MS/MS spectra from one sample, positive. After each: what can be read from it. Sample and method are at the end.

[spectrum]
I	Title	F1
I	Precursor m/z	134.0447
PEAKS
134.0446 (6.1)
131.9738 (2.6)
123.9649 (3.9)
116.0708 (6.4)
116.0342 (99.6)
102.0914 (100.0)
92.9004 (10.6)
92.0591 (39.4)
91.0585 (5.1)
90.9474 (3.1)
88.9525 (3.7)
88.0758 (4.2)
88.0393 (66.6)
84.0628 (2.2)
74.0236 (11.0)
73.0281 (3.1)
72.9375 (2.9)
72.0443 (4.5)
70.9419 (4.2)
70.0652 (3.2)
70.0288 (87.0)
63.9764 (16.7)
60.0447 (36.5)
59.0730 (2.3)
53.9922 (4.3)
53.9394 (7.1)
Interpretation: Ion C4H8NO4+, likely [M+H]+ of C4H7NO4; structure open. Confidence 0.85. RT = 117 s.
Peaks:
- 134.0446 C4H8NO4+ precursor
- 116.0342 C4H6NO3+ (H2O lost)
- 88.0393 C3H6NO2+ (CH2O2 lost)
- 74.0236 C2H4NO2+ (C2H4O2 lost)
- 72.0443 C3H6NO+ (CH2O3 lost)
- 70.0288 C3H4NO+ (CH2O2 + H2O lost)
- 60.0447 C2H6NO+ (C2H2O3 lost)

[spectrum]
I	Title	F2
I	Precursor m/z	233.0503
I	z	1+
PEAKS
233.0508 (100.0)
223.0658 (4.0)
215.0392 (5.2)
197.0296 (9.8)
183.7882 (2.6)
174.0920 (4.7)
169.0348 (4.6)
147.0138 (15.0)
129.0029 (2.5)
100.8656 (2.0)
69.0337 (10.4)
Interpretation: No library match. No confident formula. Mass differences fit H2O to 215.0392, 2 H2O to 197.0296, CH2O2 + H2O to 169.0348. RT = 116 s

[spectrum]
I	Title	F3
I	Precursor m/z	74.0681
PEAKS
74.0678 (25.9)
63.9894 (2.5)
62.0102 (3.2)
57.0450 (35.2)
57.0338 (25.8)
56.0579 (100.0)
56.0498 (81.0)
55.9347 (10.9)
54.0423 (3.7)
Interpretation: The ion is C4H9O+. What was isolated is the M+1 isotope of that ion. RT = 111 s

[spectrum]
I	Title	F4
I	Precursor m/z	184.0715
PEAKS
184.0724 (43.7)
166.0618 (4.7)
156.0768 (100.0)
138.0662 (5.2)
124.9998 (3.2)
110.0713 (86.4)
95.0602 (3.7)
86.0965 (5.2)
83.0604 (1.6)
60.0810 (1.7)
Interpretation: [M+H]+ of C7H9N3O3, probably 2-formamido-3-(1H-imidazol-5-yl)propanoic acid, O=CNC(Cc1cnc[nH]1)C(=O)O. Class: Carboxylic acids and derivatives. Confidence 0.75. RT = 113 s.
Ranked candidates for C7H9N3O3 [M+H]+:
- 75% 2-formamido-3-(1H-imidazol-5-yl)propanoic acid, O=CNC(Cc1cnc[nH]1)C(=O)O
- 25% not listed
Peaks:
- 184.0724 C7H10N3O3+ precursor
- 166.0618 C7H8N3O2+ (H2O lost)
- 156.0768 C6H10N3O2+ (CO lost)
- 138.0662 C6H8N3O+ (CH2O2 lost)
- 110.0713 C5H8N3+ histidine immonium

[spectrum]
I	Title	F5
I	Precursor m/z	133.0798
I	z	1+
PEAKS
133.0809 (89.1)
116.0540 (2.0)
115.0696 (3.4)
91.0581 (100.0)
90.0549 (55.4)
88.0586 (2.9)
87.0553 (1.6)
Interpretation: The ion is C4H10N3O2+. What was isolated is the M+1 isotope of that ion. RT = 110 s

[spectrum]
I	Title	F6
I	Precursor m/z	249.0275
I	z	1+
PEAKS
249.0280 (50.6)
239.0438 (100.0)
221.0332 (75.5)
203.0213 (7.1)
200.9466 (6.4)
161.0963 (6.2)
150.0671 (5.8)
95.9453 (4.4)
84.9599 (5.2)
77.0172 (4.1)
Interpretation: Reads as metal adduct ion. Confidence 0.57. RT = 116 s

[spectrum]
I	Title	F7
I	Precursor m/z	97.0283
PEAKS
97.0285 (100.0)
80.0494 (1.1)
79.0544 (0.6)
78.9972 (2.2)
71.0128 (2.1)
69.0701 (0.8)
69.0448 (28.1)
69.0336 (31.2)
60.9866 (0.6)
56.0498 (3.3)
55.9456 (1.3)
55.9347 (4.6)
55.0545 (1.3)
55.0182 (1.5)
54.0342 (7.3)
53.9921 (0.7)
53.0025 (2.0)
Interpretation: Ion C5H5O2+, likely [M+H]+ of C5H4O2; structure open. RT = 115 s

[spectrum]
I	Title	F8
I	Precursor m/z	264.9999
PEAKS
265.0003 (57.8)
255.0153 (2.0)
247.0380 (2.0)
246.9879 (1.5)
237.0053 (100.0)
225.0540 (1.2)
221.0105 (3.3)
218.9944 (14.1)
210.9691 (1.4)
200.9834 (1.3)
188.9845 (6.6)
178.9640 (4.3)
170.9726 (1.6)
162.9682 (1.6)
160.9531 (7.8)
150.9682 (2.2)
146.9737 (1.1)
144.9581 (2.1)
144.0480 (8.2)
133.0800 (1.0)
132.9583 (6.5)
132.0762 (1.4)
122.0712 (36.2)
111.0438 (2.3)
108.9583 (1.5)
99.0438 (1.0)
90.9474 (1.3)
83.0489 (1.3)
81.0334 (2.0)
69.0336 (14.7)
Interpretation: Likely iron adduct ion: FeC7H13O7+. Confidence 0.70. RT = 115 s

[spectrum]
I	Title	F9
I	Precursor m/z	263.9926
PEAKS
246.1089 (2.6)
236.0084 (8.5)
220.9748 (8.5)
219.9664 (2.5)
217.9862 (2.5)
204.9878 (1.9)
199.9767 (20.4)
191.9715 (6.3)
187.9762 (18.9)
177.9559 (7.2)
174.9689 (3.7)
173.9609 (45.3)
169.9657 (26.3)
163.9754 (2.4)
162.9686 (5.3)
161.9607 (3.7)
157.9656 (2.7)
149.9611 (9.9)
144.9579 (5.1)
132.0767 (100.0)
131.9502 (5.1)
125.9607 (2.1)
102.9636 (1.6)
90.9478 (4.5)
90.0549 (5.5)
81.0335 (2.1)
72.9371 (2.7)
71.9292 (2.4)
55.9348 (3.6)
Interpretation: Reads as inorganic or metal-containing ion. Confidence 0.80. RT = 115 s

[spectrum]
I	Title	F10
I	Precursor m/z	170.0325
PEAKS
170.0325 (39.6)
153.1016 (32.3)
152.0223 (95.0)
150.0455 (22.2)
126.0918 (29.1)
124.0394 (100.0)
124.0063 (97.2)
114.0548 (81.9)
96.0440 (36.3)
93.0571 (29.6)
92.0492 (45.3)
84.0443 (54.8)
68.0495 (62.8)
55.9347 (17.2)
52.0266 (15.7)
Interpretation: Best ion formula, uncertain: C4H9KN3O2+. Another ion of the same compound would help confirm this. RT = 113 s

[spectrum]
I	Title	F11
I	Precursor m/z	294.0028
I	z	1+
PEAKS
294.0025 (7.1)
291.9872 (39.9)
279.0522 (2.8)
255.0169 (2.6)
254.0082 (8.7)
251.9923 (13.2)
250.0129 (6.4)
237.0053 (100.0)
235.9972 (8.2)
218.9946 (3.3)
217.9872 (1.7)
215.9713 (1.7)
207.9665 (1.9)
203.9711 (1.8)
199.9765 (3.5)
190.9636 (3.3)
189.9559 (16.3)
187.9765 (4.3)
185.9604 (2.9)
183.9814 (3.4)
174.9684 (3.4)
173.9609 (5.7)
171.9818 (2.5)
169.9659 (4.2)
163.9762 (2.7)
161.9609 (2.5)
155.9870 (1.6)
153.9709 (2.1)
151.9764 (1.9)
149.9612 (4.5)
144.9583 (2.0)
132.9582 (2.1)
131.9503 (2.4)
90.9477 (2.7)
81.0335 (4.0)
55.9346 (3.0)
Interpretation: Reads as inorganic or metal-containing ion. Confidence 0.65. RT = 114 s

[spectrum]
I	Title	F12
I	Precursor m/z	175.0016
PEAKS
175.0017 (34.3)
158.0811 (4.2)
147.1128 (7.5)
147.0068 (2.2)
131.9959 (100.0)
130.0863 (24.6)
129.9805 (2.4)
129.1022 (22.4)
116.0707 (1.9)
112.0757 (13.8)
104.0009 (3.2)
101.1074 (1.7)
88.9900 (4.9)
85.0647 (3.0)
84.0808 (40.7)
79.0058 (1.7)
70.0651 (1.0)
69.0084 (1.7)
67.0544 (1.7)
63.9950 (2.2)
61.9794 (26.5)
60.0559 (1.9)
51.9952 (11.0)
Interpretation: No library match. No confident formula. Mass differences fit HNCO to 131.9959. RT = 116 s

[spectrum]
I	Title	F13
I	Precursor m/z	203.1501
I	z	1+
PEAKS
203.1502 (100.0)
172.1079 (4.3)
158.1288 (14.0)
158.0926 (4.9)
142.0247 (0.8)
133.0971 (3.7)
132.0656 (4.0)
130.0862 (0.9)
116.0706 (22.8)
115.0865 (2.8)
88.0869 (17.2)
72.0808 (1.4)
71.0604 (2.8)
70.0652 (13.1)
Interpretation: Tentatively Symmetric dimethylarginine, CN=C(NC)NCCCC(N)C(=O)O (C8H18N4O2, [M+H]+). Class: Carboxylic acids and derivatives. Confidence 0.53. RT = 117 s.
Ranked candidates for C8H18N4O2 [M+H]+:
- 53% Symmetric dimethylarginine, CN=C(NC)NCCCC(N)C(=O)O
- 12% N,N-dimethylarginine, [H]N=C(NCCCC(N)C(=O)O)N(C)C
- 35% not listed
Peaks:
- 203.1502 C8H19N4O2+ precursor
- 172.1079 C7H14N3O2+ (CH5N lost)
- 158.1288 C7H16N3O+ (CH3NO lost)
- 158.0926 C6H12N3O2+ (C2H7N lost)
- 133.0971 C5H13N2O2+ (C3H6N2 lost)
- 116.0706 C5H10NO2+ (C3H9N3 lost)
- 115.0865 C5H11N2O+ (C3H8N2O lost)
- 88.0869 C3H10N3+
- 72.0808 C4H10N+
- 71.0604 C3H7N2+
- 70.0652 C4H8N+

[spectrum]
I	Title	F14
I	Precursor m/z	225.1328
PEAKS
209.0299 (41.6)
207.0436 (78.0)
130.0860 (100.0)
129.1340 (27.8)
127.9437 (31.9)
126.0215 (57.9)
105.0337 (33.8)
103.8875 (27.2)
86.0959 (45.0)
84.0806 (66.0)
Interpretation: Best ion formula, uncertain: C8H18N4NaO2+. Another ion of the same compound would help confirm this. RT = 116 s

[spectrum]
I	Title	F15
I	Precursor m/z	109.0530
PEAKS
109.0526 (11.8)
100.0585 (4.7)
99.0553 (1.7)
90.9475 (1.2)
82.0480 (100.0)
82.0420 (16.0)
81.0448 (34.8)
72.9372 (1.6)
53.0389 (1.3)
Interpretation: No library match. No confident formula. Mass differences fit HCN to 82.0420. RT = 109 s

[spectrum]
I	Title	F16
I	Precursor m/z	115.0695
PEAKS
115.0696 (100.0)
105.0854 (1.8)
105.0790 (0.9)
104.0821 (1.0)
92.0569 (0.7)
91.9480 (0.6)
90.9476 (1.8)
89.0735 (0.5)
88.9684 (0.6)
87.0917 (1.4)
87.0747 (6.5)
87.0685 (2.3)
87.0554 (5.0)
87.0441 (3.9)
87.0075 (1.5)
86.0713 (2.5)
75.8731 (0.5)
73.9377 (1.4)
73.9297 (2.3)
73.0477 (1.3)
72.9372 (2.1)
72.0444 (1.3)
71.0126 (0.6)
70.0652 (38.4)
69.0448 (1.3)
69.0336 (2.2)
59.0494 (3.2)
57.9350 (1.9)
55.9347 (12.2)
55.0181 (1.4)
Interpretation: The ion is C4H8N3O+. What was isolated is the M+1 isotope of that ion. RT = 110 s

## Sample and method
Source: Homo sapiens
This injection: method: LC-MS/MS positive, data-dependent MS2 setting IE1; material: cord serum
Project: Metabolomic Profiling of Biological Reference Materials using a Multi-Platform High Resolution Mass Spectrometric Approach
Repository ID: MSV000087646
